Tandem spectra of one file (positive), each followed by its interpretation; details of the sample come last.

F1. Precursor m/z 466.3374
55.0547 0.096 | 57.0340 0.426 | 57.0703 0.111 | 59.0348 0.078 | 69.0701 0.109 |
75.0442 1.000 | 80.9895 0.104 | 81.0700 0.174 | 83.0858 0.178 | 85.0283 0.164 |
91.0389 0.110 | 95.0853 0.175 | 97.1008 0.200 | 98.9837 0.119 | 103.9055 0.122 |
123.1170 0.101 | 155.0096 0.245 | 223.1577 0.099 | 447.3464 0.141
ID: Ion formula probably C23H48NO8+. tR 378 s.
Annotated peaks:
- m/z 55.0547 C4H7+
- m/z 57.0340 C3H5O+
- m/z 57.0703 C4H9+
- m/z 69.0701 C5H9+
- m/z 75.0442 C3H7O2+
- m/z 81.0700 C6H9+
- m/z 83.0858 C6H11+
- m/z 85.0283 C4H5O2+
- m/z 91.0389 C3H7O3+
- m/z 95.0853 C7H11+
- m/z 97.1008 C7H13+
- m/z 123.1170 C9H15+

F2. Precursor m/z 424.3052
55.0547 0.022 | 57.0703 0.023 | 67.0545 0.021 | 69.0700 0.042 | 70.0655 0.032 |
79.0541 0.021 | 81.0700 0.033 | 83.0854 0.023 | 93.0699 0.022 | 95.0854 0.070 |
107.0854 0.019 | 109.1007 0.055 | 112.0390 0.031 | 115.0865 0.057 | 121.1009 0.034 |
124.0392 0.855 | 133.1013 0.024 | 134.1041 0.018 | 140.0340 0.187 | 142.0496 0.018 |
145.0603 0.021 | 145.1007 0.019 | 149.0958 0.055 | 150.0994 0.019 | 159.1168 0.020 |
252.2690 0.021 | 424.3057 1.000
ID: Ion formula probably C24H42NO5+. A better scan would help confirm this. tR 374 s.
Annotated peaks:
- m/z 69.0700 C5H9+
- m/z 95.0854 C7H11+
- m/z 109.1007 C8H13+
- m/z 121.1009 C9H13+
- m/z 124.0392 C6H6NO2+
- m/z 140.0340 C6H6NO3+
- m/z 149.0958 C10H13O+
- m/z 424.3057 C24H42NO5+ precursor

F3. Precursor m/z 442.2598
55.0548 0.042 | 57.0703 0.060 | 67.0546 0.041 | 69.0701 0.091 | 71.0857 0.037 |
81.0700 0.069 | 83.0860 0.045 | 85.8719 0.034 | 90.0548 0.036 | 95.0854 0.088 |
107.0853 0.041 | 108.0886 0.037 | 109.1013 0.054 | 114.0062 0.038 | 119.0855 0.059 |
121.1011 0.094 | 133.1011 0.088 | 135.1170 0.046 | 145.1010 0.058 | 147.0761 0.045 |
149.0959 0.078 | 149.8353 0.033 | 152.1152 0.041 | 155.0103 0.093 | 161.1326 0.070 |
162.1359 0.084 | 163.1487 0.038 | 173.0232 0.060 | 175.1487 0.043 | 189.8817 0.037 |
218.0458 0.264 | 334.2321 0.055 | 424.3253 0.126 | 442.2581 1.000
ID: C21H41NNaO5S+; most likely C21H41NO5S as [M+Na]+. No structure assigned. Likely class: Carboxylic acids and derivatives. This ion alone may not settle the call. tR 388 s.
Annotated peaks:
- m/z 55.0548 C4H7+
- m/z 57.0703 C4H9+
- m/z 67.0546 C5H7+
- m/z 69.0701 C5H9+
- m/z 71.0857 C5H11+
- m/z 81.0700 C6H9+
- m/z 83.0860 C6H11+
- m/z 90.0548 C3H8NO2+
- m/z 95.0854 C7H11+
- m/z 107.0853 C8H11+
- m/z 109.1013 C8H13+
- m/z 119.0855 C9H11+
- m/z 121.1011 C9H13+
- m/z 133.1011 C10H13+
- m/z 135.1170 C10H15+
- m/z 145.1010 C11H13+
- m/z 149.0959 C10H13O+
- m/z 161.1326 C12H17+
- m/z 163.1487 C12H19+
- m/z 175.1487 C13H19+
- m/z 218.0458 C6H13NNaO4S+
- m/z 442.2581 C21H41NNaO5S+ precursor

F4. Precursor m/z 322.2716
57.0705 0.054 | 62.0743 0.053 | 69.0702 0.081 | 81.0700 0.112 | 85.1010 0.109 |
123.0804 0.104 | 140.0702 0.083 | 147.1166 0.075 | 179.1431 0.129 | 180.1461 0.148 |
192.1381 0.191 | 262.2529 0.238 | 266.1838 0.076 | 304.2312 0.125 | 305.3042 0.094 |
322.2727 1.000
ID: The ion is C18H37NNaO2+. This ion alone may not settle the call. tR 386 s.

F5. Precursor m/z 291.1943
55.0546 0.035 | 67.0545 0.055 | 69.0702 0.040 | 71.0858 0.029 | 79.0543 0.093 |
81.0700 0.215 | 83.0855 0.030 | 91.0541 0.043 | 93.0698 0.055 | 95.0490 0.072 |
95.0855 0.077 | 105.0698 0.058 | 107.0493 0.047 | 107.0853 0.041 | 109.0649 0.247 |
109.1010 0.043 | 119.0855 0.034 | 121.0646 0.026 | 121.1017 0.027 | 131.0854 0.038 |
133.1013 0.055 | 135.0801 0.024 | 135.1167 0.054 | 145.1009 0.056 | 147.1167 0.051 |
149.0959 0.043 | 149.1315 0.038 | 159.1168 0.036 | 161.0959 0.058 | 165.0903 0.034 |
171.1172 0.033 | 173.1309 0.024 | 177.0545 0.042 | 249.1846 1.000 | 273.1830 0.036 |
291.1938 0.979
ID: Ion formula probably C18H27O3+. A better scan would help confirm this. tR 366 s.
Annotated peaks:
- m/z 67.0545 C5H7+
- m/z 69.0702 C5H9+
- m/z 79.0543 C6H7+
- m/z 81.0700 C6H9+
- m/z 91.0541 C7H7+
- m/z 93.0698 C7H9+ loss of C11H18O3
- m/z 95.0490 C6H7O+ loss of C12H20O2
- m/z 95.0855 C7H11+ loss of C11H16O3
- m/z 105.0698 C8H9+ loss of C10H18O3
- m/z 107.0493 C7H7O+ loss of C11H20O2
- m/z 107.0853 C8H11+ loss of C10H16O3
- m/z 109.0649 C7H9O+ loss of C11H18O2
- m/z 109.1010 C8H13+ loss of C10H14O3
- m/z 133.1013 C10H13+ loss of C8H14O3
- m/z 135.1167 C10H15+ loss of C8H12O3
- m/z 145.1009 C11H13+ loss of C7H14O3
- m/z 147.1167 C11H15+ loss of C7H12O3
- m/z 149.0959 C10H13O+ loss of C8H14O2
- m/z 161.0959 C11H13O+ loss of C7H14O2
- m/z 177.0545 C10H9O3+ loss of C8H18
- m/z 249.1846 C16H25O2+ loss of C2H2O
- m/z 291.1938 C18H27O3+ precursor

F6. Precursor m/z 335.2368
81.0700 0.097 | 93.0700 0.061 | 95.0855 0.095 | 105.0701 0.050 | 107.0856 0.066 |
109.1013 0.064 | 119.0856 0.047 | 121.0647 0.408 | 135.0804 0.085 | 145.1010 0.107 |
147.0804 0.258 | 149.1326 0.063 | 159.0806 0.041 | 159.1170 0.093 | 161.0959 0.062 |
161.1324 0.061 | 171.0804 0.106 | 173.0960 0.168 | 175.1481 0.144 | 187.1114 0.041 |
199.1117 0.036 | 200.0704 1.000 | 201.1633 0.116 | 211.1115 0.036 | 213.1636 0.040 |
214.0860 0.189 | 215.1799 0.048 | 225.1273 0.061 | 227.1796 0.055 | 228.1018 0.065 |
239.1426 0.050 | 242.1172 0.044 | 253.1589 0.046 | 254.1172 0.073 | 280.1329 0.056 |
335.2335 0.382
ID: Ion formula probably C24H31O+. tR 369 s.
Annotated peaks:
- m/z 81.0700 C6H9+
- m/z 93.0700 C7H9+
- m/z 95.0855 C7H11+
- m/z 105.0701 C8H9+
- m/z 107.0856 C8H11+
- m/z 109.1013 C8H13+
- m/z 119.0856 C9H11+
- m/z 121.0647 C8H9O+
- m/z 135.0804 C9H11O+
- m/z 145.1010 C11H13+ loss of C13H18O
- m/z 147.0804 C10H11O+ loss of C14H20
- m/z 149.1326 C11H17+ loss of C13H14O
- m/z 159.0806 C11H11O+ loss of C13H20
- m/z 159.1170 C12H15+ loss of C12H16O
- m/z 161.0959 C11H13O+ loss of C13H18
- m/z 161.1324 C12H17+ loss of C12H14O
- m/z 171.0804 C12H11O+ loss of C12H20
- m/z 173.0960 C12H13O+ loss of C12H18
- m/z 175.1481 C13H19+ loss of C11H12O
- m/z 187.1114 C13H15O+ loss of C11H16
- m/z 201.1633 C15H21+ loss of C9H10O
- m/z 213.1636 C16H21+ loss of C8H10O
- m/z 215.1799 C16H23+ loss of C8H8O
- m/z 225.1273 C16H17O+ loss of C8H14
- m/z 227.1796 C17H23+ loss of C7H8O
- m/z 239.1426 C17H19O+ loss of C7H12
- m/z 253.1589 C18H21O+ loss of C6H10
- m/z 335.2335 C24H31O+ precursor

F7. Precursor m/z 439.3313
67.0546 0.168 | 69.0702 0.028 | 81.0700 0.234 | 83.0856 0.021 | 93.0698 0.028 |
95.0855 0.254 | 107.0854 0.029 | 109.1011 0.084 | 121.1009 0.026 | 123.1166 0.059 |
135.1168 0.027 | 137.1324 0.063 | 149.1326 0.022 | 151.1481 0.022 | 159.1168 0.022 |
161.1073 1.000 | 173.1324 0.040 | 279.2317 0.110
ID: Ion formula probably C28H43N2O2+. tR 369 s.
Annotated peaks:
- m/z 67.0546 C5H7+
- m/z 81.0700 C6H9+
- m/z 95.0855 C7H11+
- m/z 109.1011 C8H13+
- m/z 123.1166 C9H15+
- m/z 137.1324 C10H17+
- m/z 161.1073 C10H13N2+
- m/z 173.1324 C13H17+
- m/z 279.2317 C18H31O2+ loss of C10H12N2

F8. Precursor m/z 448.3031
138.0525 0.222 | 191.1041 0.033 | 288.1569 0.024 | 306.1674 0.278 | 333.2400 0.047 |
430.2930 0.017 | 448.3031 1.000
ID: Ion formula probably C24H43NNaO5+. tR 369 s.
Annotated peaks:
- m/z 138.0525 C5H9NNaO2+
- m/z 191.1041 C10H16NaO2+
- m/z 288.1569 C15H23NNaO3+ loss of C9H20O2
- m/z 306.1674 C15H25NNaO4+ loss of C9H18O
- m/z 333.2400 C19H34NaO3+ loss of C5H9NO2
- m/z 430.2930 C24H41NNaO4+ loss of H2O
- m/z 448.3031 C24H43NNaO5+ precursor

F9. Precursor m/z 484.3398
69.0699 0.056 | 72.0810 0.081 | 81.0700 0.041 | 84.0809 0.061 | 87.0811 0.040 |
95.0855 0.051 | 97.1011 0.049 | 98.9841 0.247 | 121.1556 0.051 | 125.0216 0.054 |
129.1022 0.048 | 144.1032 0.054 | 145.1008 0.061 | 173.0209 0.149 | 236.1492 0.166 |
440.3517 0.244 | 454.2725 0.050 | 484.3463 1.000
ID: Fragments with one fitting formula: 145.1008 C11H13+, 129.1022 C6H13N2O+, 97.1011 C7H13+, 95.0855 C7H11+, 84.0809 C5H10N+, 81.0700 C6H9+, 72.0810 C4H10N+, 69.0699 C5H9+. Often a marker: 84.0809 (lysine or pipecolate immonium); isomers are possible. Formula: undetermined. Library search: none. tR 383 s.

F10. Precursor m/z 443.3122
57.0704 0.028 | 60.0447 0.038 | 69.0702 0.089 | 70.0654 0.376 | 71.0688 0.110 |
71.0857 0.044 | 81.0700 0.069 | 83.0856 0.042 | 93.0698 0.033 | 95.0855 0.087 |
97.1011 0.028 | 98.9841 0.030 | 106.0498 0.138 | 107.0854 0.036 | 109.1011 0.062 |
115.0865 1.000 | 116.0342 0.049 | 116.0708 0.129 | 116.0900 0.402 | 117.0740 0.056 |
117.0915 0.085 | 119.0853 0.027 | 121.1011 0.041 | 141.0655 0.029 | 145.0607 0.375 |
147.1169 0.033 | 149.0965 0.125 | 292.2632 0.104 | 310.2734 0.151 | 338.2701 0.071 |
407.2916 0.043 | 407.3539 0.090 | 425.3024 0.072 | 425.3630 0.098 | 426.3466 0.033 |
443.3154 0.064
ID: C23H43N2O6+; most likely C23H42N2O6 as [M+H]+. No structure assigned. Likely class: Carboxylic acids and derivatives. A better scan would help confirm this. tR 375 s.
Annotated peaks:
- m/z 69.0702 C5H9+
- m/z 70.0654 C4H8N+
- m/z 71.0857 C5H11+
- m/z 81.0700 C6H9+
- m/z 83.0856 C6H11+
- m/z 95.0855 C7H11+
- m/z 106.0498 C3H8NO3+
- m/z 109.1011 C8H13+
- m/z 115.0865 C5H11N2O+
- m/z 116.0342 C4H6NO3+
- m/z 116.0708 C5H10NO2+
- m/z 121.1011 C9H13+
- m/z 145.0607 C5H9N2O3+
- m/z 149.0965 C10H13O+
- m/z 292.2632 C19H34NO+ loss of C4H9NO5
- m/z 310.2734 C19H36NO2+ loss of C4H7NO4
- m/z 338.2701 C20H36NO3+ loss of C3H7NO3
- m/z 407.2916 C23H39N2O4+ loss of 2 H2O
- m/z 425.3024 C23H41N2O5+ loss of H2O
- m/z 443.3154 C23H43N2O6+ precursor

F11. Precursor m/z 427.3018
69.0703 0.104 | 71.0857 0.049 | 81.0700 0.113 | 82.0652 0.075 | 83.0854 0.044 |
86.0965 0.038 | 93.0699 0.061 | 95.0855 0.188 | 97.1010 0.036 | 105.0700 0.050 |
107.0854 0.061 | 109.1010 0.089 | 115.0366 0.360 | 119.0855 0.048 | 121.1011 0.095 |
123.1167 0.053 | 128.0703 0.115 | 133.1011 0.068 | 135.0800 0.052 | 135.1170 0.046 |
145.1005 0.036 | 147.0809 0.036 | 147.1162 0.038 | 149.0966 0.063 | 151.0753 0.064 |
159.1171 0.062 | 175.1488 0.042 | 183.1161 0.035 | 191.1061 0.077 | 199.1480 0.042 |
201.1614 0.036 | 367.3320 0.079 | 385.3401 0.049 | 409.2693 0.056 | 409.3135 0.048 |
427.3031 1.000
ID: Fragments with one fitting formula: 159.1171 C12H15+, 149.0966 C10H13O+, 135.1170 C10H15+, 135.0800 C9H11O+, 133.1011 C10H13+, 128.0703 C6H10NO2+, 123.1167 C9H15+, 121.1011 C9H13+, 119.0855 C9H11+, 109.1010 C8H13+, 107.0854 C8H11+, 105.0700 C8H9+, 97.1010 C7H13+, 95.0855 C7H11+, 93.0699 C7H9+, 86.0965 C5H12N+, 83.0854 C6H11+, 82.0652 C5H8N+, 81.0700 C6H9+, 71.0857 C5H11+, 69.0703 C5H9+. Formula: undetermined. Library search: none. tR 382 s.

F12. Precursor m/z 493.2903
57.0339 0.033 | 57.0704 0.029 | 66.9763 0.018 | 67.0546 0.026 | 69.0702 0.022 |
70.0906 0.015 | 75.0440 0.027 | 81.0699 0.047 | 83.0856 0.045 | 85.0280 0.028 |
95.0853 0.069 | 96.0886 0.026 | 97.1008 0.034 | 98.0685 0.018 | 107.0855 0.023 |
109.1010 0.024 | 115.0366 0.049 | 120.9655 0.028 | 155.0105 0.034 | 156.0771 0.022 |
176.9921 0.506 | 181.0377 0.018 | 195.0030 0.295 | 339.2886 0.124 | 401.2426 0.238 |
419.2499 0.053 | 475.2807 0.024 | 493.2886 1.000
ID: Tentatively the lipid LPG O-16:0 (C22H47O8P, [M+Na]+). tR 387 s.
Annotated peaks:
- m/z 57.0339 C3H5O+
- m/z 57.0704 C4H9+
- m/z 67.0546 C5H7+
- m/z 69.0702 C5H9+
- m/z 75.0440 C3H7O2+
- m/z 81.0699 C6H9+
- m/z 83.0856 C6H11+
- m/z 85.0280 C4H5O2+
- m/z 95.0853 C7H11+
- m/z 97.1008 C7H13+
- m/z 107.0855 C8H11+
- m/z 109.1010 C8H13+
- m/z 115.0366 C3H8NaO3+
- m/z 176.9921 C3H7NaO5P+
- m/z 195.0030 C3H9NaO6P+
- m/z 339.2886 C21H39O3+ loss of CH8NaO5P
- m/z 401.2426 C19H39NaO5P+ loss of C3H8O3
- m/z 475.2807 C22H45NaO7P+ loss of H2O
- m/z 493.2886 C22H47NaO8P+ precursor

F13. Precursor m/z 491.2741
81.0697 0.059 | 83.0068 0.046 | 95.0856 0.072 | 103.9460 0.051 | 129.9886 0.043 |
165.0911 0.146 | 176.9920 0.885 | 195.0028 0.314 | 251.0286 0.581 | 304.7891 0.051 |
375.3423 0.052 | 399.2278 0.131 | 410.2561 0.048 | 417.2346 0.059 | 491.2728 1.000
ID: Tentatively the lipid LPG O-16:1 (C22H45O8P, [M+Na]+). tR 391 s.
Annotated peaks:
- m/z 81.0697 C6H9+
- m/z 95.0856 C7H11+
- m/z 165.0911 C10H13O2+
- m/z 176.9920 C3H7NaO5P+
- m/z 195.0028 C3H9NaO6P+
- m/z 251.0286 C6H13NaO7P+
- m/z 399.2278 C19H37NaO5P+ loss of C3H8O3
- m/z 491.2728 C22H45NaO8P+ precursor

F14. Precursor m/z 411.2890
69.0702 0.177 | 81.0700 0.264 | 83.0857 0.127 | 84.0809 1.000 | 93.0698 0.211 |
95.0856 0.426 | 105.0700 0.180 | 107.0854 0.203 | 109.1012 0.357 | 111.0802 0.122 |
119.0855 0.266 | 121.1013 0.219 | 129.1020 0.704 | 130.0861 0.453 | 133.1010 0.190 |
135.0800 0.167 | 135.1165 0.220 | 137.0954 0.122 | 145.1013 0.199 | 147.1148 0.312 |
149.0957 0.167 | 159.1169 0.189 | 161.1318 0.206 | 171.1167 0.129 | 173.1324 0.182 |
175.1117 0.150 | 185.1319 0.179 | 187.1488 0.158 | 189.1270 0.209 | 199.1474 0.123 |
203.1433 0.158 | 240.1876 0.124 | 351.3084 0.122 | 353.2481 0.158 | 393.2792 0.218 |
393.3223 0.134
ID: Precursor loses H2O to 393.2792. Formula candidates: C19H43N2O5S+ 0.79. Top candidate: [M+H]+ of C19H42N2O5S. Under C19H43N2O5S+: main product ions: 393.2792 C19H41N2O4S+, 353.2481 C16H37N2O4S+, 203.1433 C14H19O+, 199.1474 C15H19+, 189.1270 C13H17O+, 187.1488 C14H19+, 185.1319 C14H17+, 175.1117 C12H15O+, 173.1324 C13H17+, 171.1167 C13H15+, 161.1318 C12H17+, 159.1169 C12H15+, 149.0957 C10H13O+, 145.1013 C11H13+, 137.0954 C9H13O+, 135.1165 C10H15+, 135.0800 C9H11O+, 133.1010 C10H13+, 130.0861 C6H12NO2+, 129.1020 C6H13N2O+, 121.1013 C9H13+, 119.0855 C9H11+, 111.0802 C7H11O+, 109.1012 C8H13+, 107.0854 C8H11+, 105.0700 C8H9+, 95.0856 C7H11+, 93.0698 C7H9+, 84.0809 C5H10N+, 83.0857 C6H11+, 81.0700 C6H9+, 69.0702 C5H9+. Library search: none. tR 375 s.

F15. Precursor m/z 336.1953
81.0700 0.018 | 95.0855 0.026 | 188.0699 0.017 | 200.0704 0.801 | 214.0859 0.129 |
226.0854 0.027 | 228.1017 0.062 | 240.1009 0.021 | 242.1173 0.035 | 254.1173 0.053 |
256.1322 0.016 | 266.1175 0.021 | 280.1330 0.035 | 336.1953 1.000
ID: Tentatively CC=CC1Oc2c(-c3ccccc3)c[nH]c(=O)c2C2C(C)CCCC12 (C22H25NO2, [M+H]+). tR 371 s.
Annotated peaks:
- m/z 200.0704 C12H10NO2+ loss of C10H16
- m/z 214.0859 C13H12NO2+ loss of C9H14
- m/z 228.1017 C14H14NO2+ loss of C8H12
- m/z 242.1173 C15H16NO2+ loss of C7H10
- m/z 254.1173 C16H16NO2+ loss of C6H10
- m/z 280.1330 C18H18NO2+ loss of C4H8
- m/z 336.1953 C22H26NO2+ precursor
Ranked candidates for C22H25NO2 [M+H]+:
- CC=CC1Oc2c(-c3ccccc3)c[nH]c(=O)c2C2C(C)CCCC12 (59%)
- CC1CCCC2C=CC(C)C3(C(=O)NC=C(c4ccccc4)C3=O)C12 (3%)
- other (38%)

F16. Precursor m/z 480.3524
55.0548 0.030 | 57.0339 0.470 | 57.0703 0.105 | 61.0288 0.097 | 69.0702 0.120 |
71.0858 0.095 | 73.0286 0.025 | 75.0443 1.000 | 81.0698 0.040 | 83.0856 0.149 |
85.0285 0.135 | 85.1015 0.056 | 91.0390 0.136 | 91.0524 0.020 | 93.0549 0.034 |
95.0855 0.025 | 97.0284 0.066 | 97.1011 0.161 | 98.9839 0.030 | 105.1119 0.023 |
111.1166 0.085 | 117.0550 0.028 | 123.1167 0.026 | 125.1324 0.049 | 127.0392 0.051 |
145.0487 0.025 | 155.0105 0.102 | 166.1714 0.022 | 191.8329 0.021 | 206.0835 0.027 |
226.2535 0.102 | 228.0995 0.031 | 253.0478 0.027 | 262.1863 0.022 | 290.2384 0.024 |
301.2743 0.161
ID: Formula candidates: C24H50NO8+ 0.72. Top candidate: [M+NH4]+ of C24H46O8. Under C24H50NO8+: peaks explained: 301.2743 C18H37O3+, 226.2535 C15H32N+, 127.0392 C6H7O3+, 125.1324 C9H17+, 111.1166 C8H15+, 97.1011 C7H13+, 97.0284 C5H5O2+, 91.0390 C3H7O3+, 85.1015 C6H13+, 85.0285 C4H5O2+, 83.0856 C6H11+, 81.0698 C6H9+, 75.0443 C3H7O2+, 71.0858 C5H11+, 69.0702 C5H9+, 61.0288 C2H5O2+, 57.0703 C4H9+, 57.0339 C3H5O+. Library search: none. tR 391 s.

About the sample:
Source given for the study: environmental samples
Acquired on: Q Exactive
Preparation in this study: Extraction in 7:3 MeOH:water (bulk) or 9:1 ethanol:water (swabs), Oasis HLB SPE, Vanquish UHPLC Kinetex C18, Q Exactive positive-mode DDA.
Study design: Environmental samples from many habitats (soil, sediment, water, plants, animals) contributed to the Earth Microbiome Project were profiled by untargeted LC-MS/MS. The design is a cross-habitat survey without a single intervention; blanks and QC mixes are included.
Method: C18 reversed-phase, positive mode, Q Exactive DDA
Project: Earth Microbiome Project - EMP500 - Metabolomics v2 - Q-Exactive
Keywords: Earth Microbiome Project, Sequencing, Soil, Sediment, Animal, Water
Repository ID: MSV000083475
